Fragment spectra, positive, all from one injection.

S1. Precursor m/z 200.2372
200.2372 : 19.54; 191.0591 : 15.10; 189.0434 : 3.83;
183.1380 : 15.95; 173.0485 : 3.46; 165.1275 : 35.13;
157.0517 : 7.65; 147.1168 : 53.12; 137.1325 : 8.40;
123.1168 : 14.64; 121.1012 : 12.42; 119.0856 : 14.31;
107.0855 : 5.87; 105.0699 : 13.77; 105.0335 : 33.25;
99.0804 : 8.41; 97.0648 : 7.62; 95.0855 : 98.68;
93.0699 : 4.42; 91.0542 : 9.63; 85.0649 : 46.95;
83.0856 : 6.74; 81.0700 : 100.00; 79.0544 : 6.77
Tentative composition C13H30N+. Some main peaks are unassigned, so the spectrum may be mixed. RT 510 s.

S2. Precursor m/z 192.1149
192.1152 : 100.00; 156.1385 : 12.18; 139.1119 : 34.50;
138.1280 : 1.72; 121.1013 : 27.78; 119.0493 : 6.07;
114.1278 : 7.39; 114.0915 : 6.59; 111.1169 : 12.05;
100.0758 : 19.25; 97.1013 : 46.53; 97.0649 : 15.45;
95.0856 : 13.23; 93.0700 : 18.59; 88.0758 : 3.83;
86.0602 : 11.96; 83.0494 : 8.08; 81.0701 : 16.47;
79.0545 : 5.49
Ion C9H19ClNO+, likely [M+H]+ of C9H18ClNO; structure open. Confidence 0.78. RT 510 s.
Assigned peaks: 192.1152 = C9H19ClNO+ (precursor) | 156.1385 = C9H18NO+ (loss of HCl) | 114.1278 = C7H16N+ (loss of C2H3ClO) | 114.0915 = C6H12NO+ (loss of C3H7Cl) | 111.1169 = C8H15+ (loss of CH4ClNO) | 100.0758 = C5H10NO+ (loss of C4H9Cl) | 97.1013 = C7H13+ (loss of C2H6ClNO) | 97.0649 = C6H9O+ (loss of C3H10ClN) | 95.0856 = C7H11+ (loss of C2H8ClNO) | 93.0700 = C7H9+ (loss of C2H10ClNO) | 88.0758 = C4H10NO+ (loss of C5H9Cl) | 86.0602 = C4H8NO+ (loss of C5H11Cl) | 83.0494 = C5H7O+ (loss of C4H12ClN) | 81.0701 = C6H9+ (loss of C3H10ClNO) | 79.0545 = C6H7+ (loss of C3H12ClNO)
Chance of each structure for C9H18ClNO [M+H]+: 0.44 9-chlorononanamide, NC(=O)CCCCCCCCCl | 0.56 not listed

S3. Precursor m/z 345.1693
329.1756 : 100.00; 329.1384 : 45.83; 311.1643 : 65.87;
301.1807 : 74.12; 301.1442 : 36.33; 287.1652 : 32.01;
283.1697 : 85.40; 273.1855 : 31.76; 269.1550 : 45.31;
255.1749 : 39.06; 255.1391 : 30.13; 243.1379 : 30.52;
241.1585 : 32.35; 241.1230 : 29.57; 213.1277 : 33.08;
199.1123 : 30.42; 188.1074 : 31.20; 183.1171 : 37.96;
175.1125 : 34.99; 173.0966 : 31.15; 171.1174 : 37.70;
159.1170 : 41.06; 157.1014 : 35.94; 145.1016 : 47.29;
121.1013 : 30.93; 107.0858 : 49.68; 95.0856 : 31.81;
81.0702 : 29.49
Tentative composition C20H25O5+. Confidence 0.67. RT 514 s.
Assigned peaks: 329.1384 = C19H21O5+ (loss of CH4) | 301.1807 = C19H25O3+ (loss of CO2) | 301.1442 = C18H21O4+ (loss of C2H4O) | 287.1652 = C18H23O3+ (loss of C2H2O2) | 283.1697 = C19H23O2+ (loss of CH2O3) | 273.1855 = C18H25O2+ (loss of C2O3) | 269.1550 = C18H21O2+ (loss of C2H4O3) | 255.1749 = C18H23O+ (loss of C2H2O4) | 255.1391 = C17H19O2+ (loss of C3H6O3) | 243.1379 = C16H19O2+ (loss of C4H6O3) | 241.1585 = C17H21O+ (loss of C3H4O4) | 241.1230 = C16H17O2+ (loss of C4H8O3) | 213.1277 = C15H17O+ (loss of C5H8O4) | 199.1123 = C14H15O+ (loss of C6H10O4) | 183.1171 = C14H15+ (loss of C6H10O5) | 175.1125 = C12H15O+ (loss of C8H10O4) | 173.0966 = C12H13O+ (loss of C8H12O4) | 171.1174 = C13H15+ (loss of C7H10O5) | 159.1170 = C12H15+ (loss of C8H10O5) | 157.1014 = C12H13+ (loss of C8H12O5) | 145.1016 = C11H13+ | 121.1013 = C9H13+ | 107.0858 = C8H11+ | 95.0856 = C7H11+ | 81.0702 = C6H9+

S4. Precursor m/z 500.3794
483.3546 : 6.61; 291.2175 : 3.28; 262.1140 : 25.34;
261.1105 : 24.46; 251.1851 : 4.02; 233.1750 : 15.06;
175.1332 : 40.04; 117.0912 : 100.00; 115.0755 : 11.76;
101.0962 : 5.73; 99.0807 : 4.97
Likely PPG (8), CC(O)COC(C)COC(C)COC(C)COC(C)COC(C)COC(C)COC(C)CO (C24H50O9, [M+NH4]+). Class: Organooxygen compounds. Confidence 0.74. RT 515 s.
Assigned peaks: 483.3546 = C24H51O9+ (loss of NH3) | 251.1851 = C12H27O5+ | 233.1750 = C12H25O4+ | 175.1332 = C9H19O3+ | 117.0912 = C6H13O2+ | 115.0755 = C6H11O2+ | 101.0962 = C6H13O+ | 99.0807 = C6H11O+
Chance of each structure for C24H50O9 [M+NH4]+: 0.74 PPG (8), CC(O)COC(C)COC(C)COC(C)COC(C)COC(C)COC(C)COC(C)CO | 0.05 OCCCOCCCOCCCOCCCOCCCOCCCOCCCOCCCO | 0.04 CC(O)COC(C)COC(C)COC(C)COCC(C)OCC(C)OCC(C)OCC(C)O | 0.17 not listed

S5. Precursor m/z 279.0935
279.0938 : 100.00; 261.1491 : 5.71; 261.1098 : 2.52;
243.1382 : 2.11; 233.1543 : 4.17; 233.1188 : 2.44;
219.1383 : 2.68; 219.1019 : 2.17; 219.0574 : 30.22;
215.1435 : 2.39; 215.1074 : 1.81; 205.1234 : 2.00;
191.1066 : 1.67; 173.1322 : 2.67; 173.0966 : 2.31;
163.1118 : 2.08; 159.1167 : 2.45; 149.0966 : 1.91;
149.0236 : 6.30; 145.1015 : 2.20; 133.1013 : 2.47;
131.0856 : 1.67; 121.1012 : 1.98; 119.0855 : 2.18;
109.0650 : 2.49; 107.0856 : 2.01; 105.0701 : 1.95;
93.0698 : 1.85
Ion formula C18H16OP+; adduct and structure open. RT 515 s.

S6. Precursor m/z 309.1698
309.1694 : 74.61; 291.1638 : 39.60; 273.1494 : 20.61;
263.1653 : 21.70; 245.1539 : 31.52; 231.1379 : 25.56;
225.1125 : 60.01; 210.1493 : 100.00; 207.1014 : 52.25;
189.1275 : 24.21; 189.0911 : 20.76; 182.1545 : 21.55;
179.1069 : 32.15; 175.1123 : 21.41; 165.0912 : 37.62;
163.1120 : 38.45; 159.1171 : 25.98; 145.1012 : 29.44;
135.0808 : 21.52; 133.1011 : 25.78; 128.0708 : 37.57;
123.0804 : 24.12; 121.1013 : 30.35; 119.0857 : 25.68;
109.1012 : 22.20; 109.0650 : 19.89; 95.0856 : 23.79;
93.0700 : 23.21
Tentative composition C17H25O5+. Confidence 0.61. RT 516 s.
Assigned peaks: 309.1694 = C17H25O5+ (precursor) | 273.1494 = C17H21O3+ (loss of 2 H2O) | 263.1653 = C16H23O3+ (loss of CH2O2) | 245.1539 = C16H21O2+ (loss of CH2O2 + H2O) | 231.1379 = C15H19O2+ (loss of C2H6O3) | 225.1125 = C12H17O4+ (loss of C5H8O) | 207.1014 = C12H15O3+ (loss of C5H10O2) | 189.1275 = C13H17O+ (loss of C4H8O4) | 189.0911 = C12H13O2+ (loss of C5H12O3) | 179.1069 = C11H15O2+ (loss of C6H10O3) | 175.1123 = C12H15O+ (loss of C5H10O4) | 165.0912 = C10H13O2+ (loss of C7H12O3) | 163.1120 = C11H15O+ (loss of C6H10O4) | 159.1171 = C12H15+ (loss of C5H10O5) | 145.1012 = C11H13+ (loss of C6H12O5) | 135.0808 = C9H11O+ (loss of C8H14O4) | 133.1011 = C10H13+ (loss of C7H12O5) | 123.0804 = C8H11O+ (loss of C9H14O4) | 121.1013 = C9H13+ (loss of C8H12O5) | 119.0857 = C9H11+ (loss of C8H14O5) | 109.1012 = C8H13+ | 109.0650 = C7H9O+ | 95.0856 = C7H11+ | 93.0700 = C7H9+

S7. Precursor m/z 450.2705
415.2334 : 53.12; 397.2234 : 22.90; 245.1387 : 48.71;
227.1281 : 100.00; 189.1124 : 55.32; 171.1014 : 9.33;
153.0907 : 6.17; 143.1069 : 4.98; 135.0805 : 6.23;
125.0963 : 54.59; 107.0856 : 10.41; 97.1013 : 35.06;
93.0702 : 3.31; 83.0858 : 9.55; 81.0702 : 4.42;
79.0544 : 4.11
Tentative composition C21H40NO9+. RT 520 s.
Assigned peaks: 415.2334 = C21H35O8+ (loss of H2O + NH3) | 397.2234 = C21H33O7+ (loss of 2 H2O + NH3) | 245.1387 = C12H21O5+ | 227.1281 = C12H19O4+ | 189.1124 = C9H17O4+ | 171.1014 = C9H15O3+ | 153.0907 = C9H13O2+ | 143.1069 = C8H15O2+ | 135.0805 = C9H11O+ | 125.0963 = C8H13O+ | 107.0856 = C8H11+ | 97.1013 = C7H13+ | 83.0858 = C6H11+ | 81.0702 = C6H9+ | 79.0544 = C6H7+

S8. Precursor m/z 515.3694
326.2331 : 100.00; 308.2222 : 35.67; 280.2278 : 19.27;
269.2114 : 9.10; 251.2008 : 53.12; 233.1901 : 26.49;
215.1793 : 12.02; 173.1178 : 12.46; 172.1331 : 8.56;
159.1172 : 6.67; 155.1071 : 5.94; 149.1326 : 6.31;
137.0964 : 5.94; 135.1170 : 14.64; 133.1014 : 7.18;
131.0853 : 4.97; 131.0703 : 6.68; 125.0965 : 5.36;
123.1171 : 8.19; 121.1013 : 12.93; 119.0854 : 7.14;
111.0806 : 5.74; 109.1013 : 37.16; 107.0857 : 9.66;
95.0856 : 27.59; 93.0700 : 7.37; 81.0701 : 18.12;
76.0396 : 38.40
Ion C27H51N2O7+, likely [M+NH4]+ of C27H47NO7; structure open. Class: Carboxylic acids and derivatives. Confidence 0.87. RT 521 s.
Assigned peaks: 326.2331 = C18H32NO4+ (loss of C9H19NO3) | 308.2222 = C18H30NO3+ | 280.2278 = C17H30NO2+ | 269.2114 = C16H29O3+ | 251.2008 = C16H27O2+ | 233.1901 = C16H25O+ | 215.1793 = C16H23+ | 173.1178 = C9H17O3+ | 172.1331 = C9H18NO2+ | 159.1172 = C12H15+ | 155.1071 = C9H15O2+ | 149.1326 = C11H17+ | 137.0964 = C9H13O+ | 135.1170 = C10H15+ | 133.1014 = C10H13+ | 131.0853 = C10H11+ | 131.0703 = C6H11O3+ | 125.0965 = C8H13O+ | 123.1171 = C9H15+ | 121.1013 = C9H13+ | 119.0854 = C9H11+ | 111.0806 = C7H11O+ | 109.1013 = C8H13+ | 107.0857 = C8H11+ | 95.0856 = C7H11+ | 93.0700 = C7H9+ | 81.0701 = C6H9+ | 76.0396 = C2H6NO2+

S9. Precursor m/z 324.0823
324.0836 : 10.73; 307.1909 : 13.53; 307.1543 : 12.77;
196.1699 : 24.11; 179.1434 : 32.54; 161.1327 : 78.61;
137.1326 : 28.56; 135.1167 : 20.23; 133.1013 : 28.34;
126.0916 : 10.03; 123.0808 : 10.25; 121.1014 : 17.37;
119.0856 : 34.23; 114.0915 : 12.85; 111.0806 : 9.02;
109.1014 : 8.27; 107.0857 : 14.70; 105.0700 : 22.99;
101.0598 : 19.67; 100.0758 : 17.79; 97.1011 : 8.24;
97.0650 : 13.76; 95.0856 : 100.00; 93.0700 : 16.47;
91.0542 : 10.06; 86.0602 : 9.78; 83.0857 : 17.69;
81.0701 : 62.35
Candidate ion formulas, none certain: C16H19ClNO2S+, score 0.87. Top candidate: [M+H]+ of C16H18ClNO2S. Assuming C16H19ClNO2S+: peaks explained: 161.1327 C12H17+, 137.1326 C10H17+, 135.1167 C10H15+, 133.1013 C10H13+, 126.0916 C7H12NO+, 123.0808 C8H11O+, 121.1014 C9H13+, 119.0856 C9H11+, 114.0915 C6H12NO+, 111.0806 C7H11O+, 109.1014 C8H13+, 107.0857 C8H11+, 105.0700 C8H9+, 101.0598 C5H9O2+, 100.0758 C5H10NO+, 97.1011 C7H13+, 97.0650 C6H9O+, 95.0856 C7H11+, 93.0700 C7H9+, 91.0542 C7H7+, 86.0602 C4H8NO+, 83.0857 C6H11+, 81.0701 C6H9+. RT 522 s.

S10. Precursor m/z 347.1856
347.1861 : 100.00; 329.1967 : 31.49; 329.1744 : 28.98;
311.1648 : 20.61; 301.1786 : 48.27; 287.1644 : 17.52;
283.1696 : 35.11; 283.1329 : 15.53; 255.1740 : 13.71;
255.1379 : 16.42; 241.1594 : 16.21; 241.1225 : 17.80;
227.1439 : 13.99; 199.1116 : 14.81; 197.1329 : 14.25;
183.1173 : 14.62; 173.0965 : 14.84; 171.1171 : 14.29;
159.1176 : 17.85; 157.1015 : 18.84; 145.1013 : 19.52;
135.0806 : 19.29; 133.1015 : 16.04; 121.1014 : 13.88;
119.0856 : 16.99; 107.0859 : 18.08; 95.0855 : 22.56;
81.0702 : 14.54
Ion formula C20H27O5+; adduct and structure open. Confidence 1.00. RT 524 s.
Assigned peaks: 347.1861 = C20H27O5+ (precursor) | 329.1744 = C20H25O4+ (loss of H2O) | 311.1648 = C20H23O3+ (loss of 2 H2O) | 287.1644 = C18H23O3+ (loss of C2H4O2) | 283.1696 = C19H23O2+ (loss of CH2O2 + H2O) | 283.1329 = C18H19O3+ (loss of C2H8O2) | 255.1740 = C18H23O+ (loss of C2H4O4) | 255.1379 = C17H19O2+ (loss of C3H8O3) | 241.1594 = C17H21O+ (loss of C3H6O4) | 241.1225 = C16H17O2+ (loss of C4H10O3) | 227.1439 = C16H19O+ (loss of C4H8O4) | 199.1116 = C14H15O+ (loss of C6H12O4) | 197.1329 = C15H17+ (loss of C5H10O5) | 183.1173 = C14H15+ (loss of C6H12O5) | 173.0965 = C12H13O+ (loss of C8H14O4) | 171.1171 = C13H15+ (loss of C7H12O5) | 159.1176 = C12H15+ (loss of C8H12O5) | 157.1015 = C12H13+ (loss of C8H14O5) | 145.1013 = C11H13+ | 135.0806 = C9H11O+ | 133.1015 = C10H13+ | 121.1014 = C9H13+ | 119.0856 = C9H11+ | 107.0859 = C8H11+ | 95.0855 = C7H11+ | 81.0702 = C6H9+

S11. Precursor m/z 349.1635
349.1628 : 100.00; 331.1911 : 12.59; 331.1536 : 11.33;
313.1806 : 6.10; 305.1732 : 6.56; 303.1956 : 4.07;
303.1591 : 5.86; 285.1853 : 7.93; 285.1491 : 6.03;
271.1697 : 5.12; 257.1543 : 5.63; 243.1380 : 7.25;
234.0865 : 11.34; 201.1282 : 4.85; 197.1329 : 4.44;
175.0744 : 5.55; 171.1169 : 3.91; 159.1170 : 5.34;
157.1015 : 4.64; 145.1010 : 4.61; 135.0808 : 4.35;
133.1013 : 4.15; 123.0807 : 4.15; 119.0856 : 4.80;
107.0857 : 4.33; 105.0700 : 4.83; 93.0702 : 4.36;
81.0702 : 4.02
Tentative composition C17H26NaO6+. Confidence 0.73. RT 525 s.
Assigned peaks: 349.1628 = C17H26NaO6+ (precursor) | 305.1732 = C16H26NaO4+ (loss of CO2) | 257.1543 = C17H21O2+ (loss of H5NaO4) | 243.1380 = C16H19O2+ (loss of CH7NaO4) | 234.0865 = C11H15NaO4+• | 201.1282 = C14H17O+ (loss of C3H9NaO5) | 197.1329 = C15H17+ (loss of C2H9NaO6) | 171.1169 = C13H15+ (loss of C4H11NaO6) | 159.1170 = C12H15+ (loss of C5H11NaO6) | 157.1015 = C12H13+ (loss of C5H13NaO6) | 145.1010 = C11H13+ | 135.0808 = C9H11O+ | 133.1013 = C10H13+ | 123.0807 = C8H11O+ | 119.0856 = C9H11+ | 107.0857 = C8H11+ | 105.0700 = C8H9+ | 93.0702 = C7H9+ | 81.0702 = C6H9+

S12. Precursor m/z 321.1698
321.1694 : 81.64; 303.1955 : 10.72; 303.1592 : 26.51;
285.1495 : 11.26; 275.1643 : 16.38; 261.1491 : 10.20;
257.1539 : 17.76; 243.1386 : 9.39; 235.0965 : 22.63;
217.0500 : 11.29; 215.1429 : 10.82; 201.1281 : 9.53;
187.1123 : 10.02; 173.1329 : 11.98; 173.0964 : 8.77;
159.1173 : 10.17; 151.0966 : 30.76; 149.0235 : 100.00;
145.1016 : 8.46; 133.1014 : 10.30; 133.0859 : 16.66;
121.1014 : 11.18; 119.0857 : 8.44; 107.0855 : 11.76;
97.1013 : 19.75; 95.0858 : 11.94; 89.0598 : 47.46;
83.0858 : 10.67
Ion C18H25O5+, likely [M+H]+ of C18H24O5; structure open. This scan alone may not settle the call. Confidence 0.77. RT 525 s.
Assigned peaks: 321.1694 = C18H25O5+ (precursor) | 303.1592 = C18H23O4+ (loss of H2O) | 285.1495 = C18H21O3+ (loss of 2 H2O) | 275.1643 = C17H23O3+ (loss of CH2O2) | 261.1491 = C16H21O3+ (loss of C2H4O2) | 257.1539 = C17H21O2+ (loss of CH2O2 + H2O) | 243.1386 = C16H19O2+ (loss of C2H6O3) | 235.0965 = C13H15O4+ (loss of C5H10O) | 215.1429 = C15H19O+ (loss of C3H6O4) | 201.1281 = C14H17O+ (loss of C4H8O4) | 187.1123 = C13H15O+ (loss of C5H10O4) | 173.1329 = C13H17+ (loss of C5H8O5) | 173.0964 = C12H13O+ (loss of C6H12O4) | 159.1173 = C12H15+ (loss of C6H10O5) | 151.0966 = C6H15O4+ (loss of C12H10O) | 149.0235 = C8H5O3+ (loss of C10H20O2) | 145.1016 = C11H13+ (loss of C7H12O5) | 133.1014 = C10H13+ (loss of C8H12O5) | 121.1014 = C9H13+ | 119.0857 = C9H11+ | 107.0855 = C8H11+ | 97.1013 = C7H13+ | 95.0858 = C7H11+ | 83.0858 = C6H11+

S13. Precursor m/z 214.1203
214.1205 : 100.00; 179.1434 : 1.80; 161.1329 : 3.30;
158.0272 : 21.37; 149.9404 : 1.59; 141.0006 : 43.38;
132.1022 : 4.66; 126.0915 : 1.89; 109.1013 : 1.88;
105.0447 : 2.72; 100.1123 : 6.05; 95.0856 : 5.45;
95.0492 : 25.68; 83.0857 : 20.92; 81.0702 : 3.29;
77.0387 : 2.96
Ion formula C12H17NNaO+; adduct and structure open. This ion alone may not settle the call. RT 526 s.

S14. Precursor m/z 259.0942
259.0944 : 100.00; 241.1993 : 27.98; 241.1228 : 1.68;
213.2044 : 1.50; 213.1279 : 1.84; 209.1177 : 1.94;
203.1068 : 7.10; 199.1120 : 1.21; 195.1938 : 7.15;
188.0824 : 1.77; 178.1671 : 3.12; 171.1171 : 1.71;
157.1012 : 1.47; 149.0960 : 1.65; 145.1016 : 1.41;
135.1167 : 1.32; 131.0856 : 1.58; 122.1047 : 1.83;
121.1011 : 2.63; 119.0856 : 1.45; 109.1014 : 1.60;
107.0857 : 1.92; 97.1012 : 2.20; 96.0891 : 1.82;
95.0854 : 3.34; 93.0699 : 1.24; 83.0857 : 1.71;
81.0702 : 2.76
Ion C13H16NaO4+, likely [M+Na]+ of C13H16O4; structure open. RT 529 s.

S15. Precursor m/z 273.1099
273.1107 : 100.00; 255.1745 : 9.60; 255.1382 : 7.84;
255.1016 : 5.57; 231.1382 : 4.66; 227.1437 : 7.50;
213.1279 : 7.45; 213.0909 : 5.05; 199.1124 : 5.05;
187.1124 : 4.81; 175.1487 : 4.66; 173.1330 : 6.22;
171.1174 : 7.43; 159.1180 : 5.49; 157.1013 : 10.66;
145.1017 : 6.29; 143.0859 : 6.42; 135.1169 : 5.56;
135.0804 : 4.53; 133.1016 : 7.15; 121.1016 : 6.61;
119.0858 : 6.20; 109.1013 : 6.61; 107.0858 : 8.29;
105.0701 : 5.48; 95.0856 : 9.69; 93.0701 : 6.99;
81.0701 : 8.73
Ion C14H18NaO4+, likely [M+Na]+ of C14H18O4; structure open. This scan alone may not settle the call. Confidence 0.79. RT 539 s.
Assigned peaks: 273.1107 = C14H18NaO4+ (precursor) | 213.0909 = C14H13O2+ (loss of H5NaO2) | 199.1124 = C14H15O+ (loss of H3NaO3) | 187.1124 = C13H15O+ (loss of CH3NaO3) | 171.1174 = C13H15+ (loss of CH3NaO4) | 159.1180 = C12H15+ (loss of C2H3NaO4) | 157.1013 = C12H13+ (loss of C2H5NaO4) | 145.1017 = C11H13+ (loss of C3H5NaO4) | 143.0859 = C11H11+ (loss of C3H7NaO4) | 135.1169 = C10H15+ (loss of C4H3NaO4) | 135.0804 = C9H11O+ (loss of C5H7NaO3) | 133.1016 = C10H13+ (loss of C4H5NaO4) | 121.1016 = C9H13+ (loss of C5H5NaO4) | 119.0858 = C9H11+ (loss of C5H7NaO4) | 109.1013 = C8H13+ (loss of C6H5NaO4) | 107.0858 = C8H11+ (loss of C6H7NaO4) | 105.0701 = C8H9+ (loss of C6H9NaO4) | 95.0856 = C7H11+ (loss of C7H7NaO4) | 93.0701 = C7H9+ (loss of C7H9NaO4) | 81.0701 = C6H9+ (loss of C8H9NaO4)

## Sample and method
Source given for the study: environmental samples
Instrument: Q Exactive
Material: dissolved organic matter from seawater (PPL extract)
Extract: solid phase extraction (PPL), methanol
Method: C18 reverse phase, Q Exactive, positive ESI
Dataset: Lab ETNP 2017 and 2018
Keywords: DOM, marine metabolomes
